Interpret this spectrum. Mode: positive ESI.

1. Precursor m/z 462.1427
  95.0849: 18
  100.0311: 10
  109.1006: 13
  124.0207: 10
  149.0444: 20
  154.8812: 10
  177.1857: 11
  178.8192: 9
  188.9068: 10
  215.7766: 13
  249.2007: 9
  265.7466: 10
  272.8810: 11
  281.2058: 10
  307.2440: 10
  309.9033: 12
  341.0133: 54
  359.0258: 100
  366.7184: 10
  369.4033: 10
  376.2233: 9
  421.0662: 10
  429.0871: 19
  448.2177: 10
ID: Fragments with one fitting formula: 149.0444 C6H5N4O+, 109.1006 C8H13+, 95.0849 C7H11+. No formula scored well. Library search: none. Elutes at 2115 s.

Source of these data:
Species: Homo sapiens
Acquired on: LTQ Orbitrap Velos
Preparation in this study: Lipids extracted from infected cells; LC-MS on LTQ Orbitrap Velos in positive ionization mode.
Strain: 2B4
Dose: MOI 5
Material: cells
Treatment: icSARS-CoV delta ORF6 mutant infection
Time: 24 h post-infection
Method: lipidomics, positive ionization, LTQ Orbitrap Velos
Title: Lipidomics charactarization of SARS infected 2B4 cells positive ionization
